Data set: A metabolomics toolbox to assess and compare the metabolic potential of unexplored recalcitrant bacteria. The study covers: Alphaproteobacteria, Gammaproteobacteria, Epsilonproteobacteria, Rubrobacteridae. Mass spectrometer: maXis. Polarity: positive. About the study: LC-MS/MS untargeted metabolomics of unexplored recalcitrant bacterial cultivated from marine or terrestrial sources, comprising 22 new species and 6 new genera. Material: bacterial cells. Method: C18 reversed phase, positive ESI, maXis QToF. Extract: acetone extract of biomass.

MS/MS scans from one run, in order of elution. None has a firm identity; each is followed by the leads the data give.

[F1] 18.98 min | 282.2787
69.0696 21.63 = C5H9+;
83.0852 34.17 = C6H11+;
95.0851 19.90 = C7H11+;
97.1012 26.86 = C7H13+;
106.0649 40.04;
111.1167 21.50 = C8H15+;
114.0911 17.95 = C6H12NO+;
134.0961 100.00;
247.2416 17.95 = C18H31+ (H2O + NH3 lost);
282.2798 22.54 = C18H36NO+ (precursor)
Assignment: The ion is C18H36NO+. Class: Fatty Acyls. Confidence 1.00.

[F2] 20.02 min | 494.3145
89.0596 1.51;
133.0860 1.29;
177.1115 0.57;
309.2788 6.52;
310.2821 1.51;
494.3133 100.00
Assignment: By mass alone: 133.0860 C6H13O3+, 89.0596 C4H9O2+. Commonly read as 133.0860 (polyethylene glycol unit), 89.0596 (polyethylene glycol unit), though other structures fit.

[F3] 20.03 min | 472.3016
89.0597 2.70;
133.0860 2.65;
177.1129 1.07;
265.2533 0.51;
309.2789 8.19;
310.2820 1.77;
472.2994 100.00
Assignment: By mass alone: 133.0860 C6H13O3+, 89.0597 C4H9O2+. Commonly read as 133.0860 (polyethylene glycol unit), 89.0597 (polyethylene glycol unit), though other structures fit. Formula candidates: C23H42N3O7+ (score 0.29, explains 86%).

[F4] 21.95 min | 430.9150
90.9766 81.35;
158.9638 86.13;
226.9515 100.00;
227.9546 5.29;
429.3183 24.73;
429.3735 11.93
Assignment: Likely salt cluster ion: C6H6O12Na7+. Confidence 0.84.

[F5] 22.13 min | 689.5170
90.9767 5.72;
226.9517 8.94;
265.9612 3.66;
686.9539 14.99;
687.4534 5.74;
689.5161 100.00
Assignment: Likely inorganic or metal-containing ion. Confidence 0.80.

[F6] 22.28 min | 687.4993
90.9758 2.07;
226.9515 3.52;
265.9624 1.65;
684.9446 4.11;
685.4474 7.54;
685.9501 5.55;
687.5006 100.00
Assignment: Likely inorganic or metal-containing ion. Confidence 0.80.

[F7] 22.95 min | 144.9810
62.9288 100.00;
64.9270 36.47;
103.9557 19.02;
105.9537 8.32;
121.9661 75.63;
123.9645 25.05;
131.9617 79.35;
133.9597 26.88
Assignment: Likely inorganic or metal-containing ion. Confidence 0.80.

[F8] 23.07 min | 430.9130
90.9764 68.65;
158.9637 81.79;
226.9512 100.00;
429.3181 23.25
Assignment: Likely inorganic or metal-containing ion. Confidence 0.80.

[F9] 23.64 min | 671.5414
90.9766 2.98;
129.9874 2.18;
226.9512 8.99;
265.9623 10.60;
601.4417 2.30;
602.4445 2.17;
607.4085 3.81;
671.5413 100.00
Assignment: Likely inorganic or metal-containing ion. Confidence 0.80.

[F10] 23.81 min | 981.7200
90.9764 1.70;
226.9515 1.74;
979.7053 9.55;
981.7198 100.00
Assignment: Likely siloxane background ion. A better scan would help confirm this. Confidence 0.93.

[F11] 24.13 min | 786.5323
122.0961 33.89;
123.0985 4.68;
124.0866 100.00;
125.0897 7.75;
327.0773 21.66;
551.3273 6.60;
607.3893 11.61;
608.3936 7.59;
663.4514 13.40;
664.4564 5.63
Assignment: By mass alone: 124.0866 C6H10N3+, 122.0961 C8H12N+.

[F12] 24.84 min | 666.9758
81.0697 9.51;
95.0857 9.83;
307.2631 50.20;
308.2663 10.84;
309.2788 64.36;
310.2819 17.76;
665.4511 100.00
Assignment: By mass alone: 95.0857 C7H11+, 81.0697 C6H9+.

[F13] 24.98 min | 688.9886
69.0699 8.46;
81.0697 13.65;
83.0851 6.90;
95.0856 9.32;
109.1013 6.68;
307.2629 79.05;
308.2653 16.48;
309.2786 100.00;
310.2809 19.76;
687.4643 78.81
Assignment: By mass alone: 109.1013 C8H13+, 95.0856 C7H11+, 83.0851 C6H11+, 81.0697 C6H9+, 69.0699 C5H9+.

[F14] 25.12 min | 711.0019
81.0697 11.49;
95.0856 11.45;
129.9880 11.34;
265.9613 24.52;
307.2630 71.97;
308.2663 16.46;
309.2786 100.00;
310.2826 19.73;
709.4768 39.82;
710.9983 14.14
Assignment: By mass alone: 95.0856 C7H11+, 81.0697 C6H9+.

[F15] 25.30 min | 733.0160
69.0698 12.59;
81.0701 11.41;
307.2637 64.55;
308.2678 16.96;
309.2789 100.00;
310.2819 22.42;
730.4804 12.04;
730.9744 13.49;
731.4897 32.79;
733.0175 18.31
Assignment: By mass alone: 81.0701 C6H9+, 69.0698 C5H9+.
